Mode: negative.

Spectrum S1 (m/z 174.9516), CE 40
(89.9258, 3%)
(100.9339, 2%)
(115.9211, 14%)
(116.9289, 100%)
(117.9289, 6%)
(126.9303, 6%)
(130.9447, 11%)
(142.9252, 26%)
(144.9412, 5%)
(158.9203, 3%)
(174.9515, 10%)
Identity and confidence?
Reads as inorganic or metal-containing ion. RT = 683 s

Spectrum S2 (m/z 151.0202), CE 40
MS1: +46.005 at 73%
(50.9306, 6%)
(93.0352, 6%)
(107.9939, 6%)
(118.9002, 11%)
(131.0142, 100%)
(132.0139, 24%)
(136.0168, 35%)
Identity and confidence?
Neutral losses: HF to 131.0142. RT = 684 s

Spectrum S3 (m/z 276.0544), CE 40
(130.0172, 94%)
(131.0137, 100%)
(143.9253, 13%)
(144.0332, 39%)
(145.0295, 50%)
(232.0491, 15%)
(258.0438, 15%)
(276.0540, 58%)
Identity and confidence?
Neutral losses: H2O to 258.0438. Formula candidates: C13H11ClN3O2-, score 0.46. RT = 684 s

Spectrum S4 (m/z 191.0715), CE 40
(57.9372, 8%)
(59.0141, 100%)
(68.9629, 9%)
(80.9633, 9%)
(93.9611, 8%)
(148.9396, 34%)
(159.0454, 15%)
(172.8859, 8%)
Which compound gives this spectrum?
Neutral losses: CH4O to 159.0454. RT = 684 s

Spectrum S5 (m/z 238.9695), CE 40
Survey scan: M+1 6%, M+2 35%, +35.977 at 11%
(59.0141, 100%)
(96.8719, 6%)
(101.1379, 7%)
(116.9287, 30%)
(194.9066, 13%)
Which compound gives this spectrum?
Formula candidates: C9H4ClN2O2S-, score 0.20; C6H7O6S2-, score 0.09. RT = 685 s

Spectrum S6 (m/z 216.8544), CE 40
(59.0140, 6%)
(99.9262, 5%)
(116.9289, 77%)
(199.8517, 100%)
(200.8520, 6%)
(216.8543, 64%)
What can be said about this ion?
Reads as inorganic or metal-containing ion. RT = 686 s

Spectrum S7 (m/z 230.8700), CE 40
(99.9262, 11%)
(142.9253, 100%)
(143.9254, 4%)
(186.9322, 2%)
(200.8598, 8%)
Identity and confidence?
Reads as inorganic or metal-containing ion. The spectrum may be mixed. RT = 686 s

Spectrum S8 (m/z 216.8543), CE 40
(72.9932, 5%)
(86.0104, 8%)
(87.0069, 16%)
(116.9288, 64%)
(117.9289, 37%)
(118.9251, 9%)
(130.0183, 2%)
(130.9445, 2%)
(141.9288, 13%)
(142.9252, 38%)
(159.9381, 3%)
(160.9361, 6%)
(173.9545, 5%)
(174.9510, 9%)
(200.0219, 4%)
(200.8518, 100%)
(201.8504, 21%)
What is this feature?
Reads as inorganic or metal-containing ion. RT = 687 s

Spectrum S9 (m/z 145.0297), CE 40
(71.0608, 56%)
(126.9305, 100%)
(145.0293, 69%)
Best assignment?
Composition C9H5O2-; not identified further. This scan alone may not settle the call. RT = 687 s

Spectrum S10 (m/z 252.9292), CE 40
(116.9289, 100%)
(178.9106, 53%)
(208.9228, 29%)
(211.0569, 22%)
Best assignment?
Reads as inorganic or metal-containing ion. The spectrum may be mixed. RT = 687 s

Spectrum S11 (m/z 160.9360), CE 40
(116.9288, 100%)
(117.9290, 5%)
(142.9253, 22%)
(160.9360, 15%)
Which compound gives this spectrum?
Reads as inorganic or metal-containing ion. RT = 687 s

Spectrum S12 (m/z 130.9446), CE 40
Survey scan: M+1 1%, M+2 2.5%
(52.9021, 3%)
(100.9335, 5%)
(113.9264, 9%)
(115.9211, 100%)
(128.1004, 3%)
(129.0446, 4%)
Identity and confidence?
Reads as inorganic or metal-containing ion. RT = 688 s

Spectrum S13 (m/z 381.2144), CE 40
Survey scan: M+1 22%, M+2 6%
(59.0140, 100%) C2H3O2-
(119.0884, 8%)
(168.1511, 9%)
(202.9632, 8%)
(302.3007, 10%)
(321.1935, 14%) C15H29O7- loss of C2H4O2
(375.9471, 8%)
Which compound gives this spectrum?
Best ion formula, uncertain: C17H33O9-. This scan alone may not settle the call. RT = 688 s

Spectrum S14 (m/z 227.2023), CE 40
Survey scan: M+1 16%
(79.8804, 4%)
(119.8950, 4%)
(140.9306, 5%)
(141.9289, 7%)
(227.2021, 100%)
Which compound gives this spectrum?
Best ion formula, uncertain: C14H27O2-. RT = 690 s

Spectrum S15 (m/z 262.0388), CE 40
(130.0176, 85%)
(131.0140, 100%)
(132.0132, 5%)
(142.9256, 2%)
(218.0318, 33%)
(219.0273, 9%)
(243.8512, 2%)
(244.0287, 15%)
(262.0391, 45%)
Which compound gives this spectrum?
Reads as metal adduct ion. RT = 691 s

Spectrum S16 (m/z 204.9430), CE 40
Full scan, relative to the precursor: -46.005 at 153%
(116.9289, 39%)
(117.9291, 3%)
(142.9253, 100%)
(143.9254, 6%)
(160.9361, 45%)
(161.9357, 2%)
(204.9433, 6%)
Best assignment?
Reads as inorganic or metal-containing ion. RT = 691 s

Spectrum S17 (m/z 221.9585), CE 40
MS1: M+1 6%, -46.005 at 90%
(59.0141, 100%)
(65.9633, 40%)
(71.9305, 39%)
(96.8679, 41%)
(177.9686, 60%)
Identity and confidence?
Reads as inorganic or metal-containing ion. RT = 694 s

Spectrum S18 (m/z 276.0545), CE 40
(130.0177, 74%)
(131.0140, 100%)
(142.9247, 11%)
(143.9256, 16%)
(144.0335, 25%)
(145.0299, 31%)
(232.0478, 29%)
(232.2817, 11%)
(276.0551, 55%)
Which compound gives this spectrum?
Formula candidates: C13H11ClN3O2-, score 0.17. RT = 694 s

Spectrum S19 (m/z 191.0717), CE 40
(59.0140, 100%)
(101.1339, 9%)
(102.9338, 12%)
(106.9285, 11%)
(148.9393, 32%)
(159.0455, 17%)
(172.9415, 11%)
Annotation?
Neutral losses: CH4O to 159.0455. RT = 695 s

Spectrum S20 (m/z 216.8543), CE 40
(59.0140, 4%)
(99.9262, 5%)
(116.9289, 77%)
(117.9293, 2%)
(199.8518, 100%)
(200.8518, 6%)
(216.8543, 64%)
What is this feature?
Reads as inorganic or metal-containing ion. RT = 696 s

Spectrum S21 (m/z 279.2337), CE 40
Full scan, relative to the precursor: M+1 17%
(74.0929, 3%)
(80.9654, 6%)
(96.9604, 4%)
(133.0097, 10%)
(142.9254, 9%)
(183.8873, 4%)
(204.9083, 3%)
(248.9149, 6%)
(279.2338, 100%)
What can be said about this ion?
Composition C18H31O2-; not identified further. RT = 696 s

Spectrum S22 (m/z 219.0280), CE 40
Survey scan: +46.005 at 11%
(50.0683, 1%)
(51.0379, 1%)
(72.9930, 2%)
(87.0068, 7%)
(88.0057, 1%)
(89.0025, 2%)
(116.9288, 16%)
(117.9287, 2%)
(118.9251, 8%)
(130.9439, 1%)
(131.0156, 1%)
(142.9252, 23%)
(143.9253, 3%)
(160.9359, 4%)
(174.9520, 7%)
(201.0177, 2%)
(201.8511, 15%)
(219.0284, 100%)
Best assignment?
Reads as inorganic or metal-containing ion. RT = 697 s

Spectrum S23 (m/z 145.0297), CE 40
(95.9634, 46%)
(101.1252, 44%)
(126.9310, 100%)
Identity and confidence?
Composition C9H5O2-; not identified further. Much of the strong signal is not assigned to this ion. RT = 697 s

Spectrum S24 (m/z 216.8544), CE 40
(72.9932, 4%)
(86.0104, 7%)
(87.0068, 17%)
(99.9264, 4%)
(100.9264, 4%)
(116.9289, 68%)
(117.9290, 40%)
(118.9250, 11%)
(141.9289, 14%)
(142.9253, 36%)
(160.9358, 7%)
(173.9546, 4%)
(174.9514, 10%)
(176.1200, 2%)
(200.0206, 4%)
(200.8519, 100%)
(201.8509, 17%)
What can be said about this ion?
Reads as inorganic or metal-containing ion. RT = 697 s

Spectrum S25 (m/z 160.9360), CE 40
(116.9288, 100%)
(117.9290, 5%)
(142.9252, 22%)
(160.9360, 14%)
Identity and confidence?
Reads as inorganic or metal-containing ion. RT = 697 s

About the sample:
Mass spectrometer: Thermo Q Exactive HF hybrid Orbitrap
Sample: run type: pooled QC; chromatography: Reversed phase; Thermo Hypersil GOLD aQ (100 x 2.1mm,1.9um); material: Brain cortex
Data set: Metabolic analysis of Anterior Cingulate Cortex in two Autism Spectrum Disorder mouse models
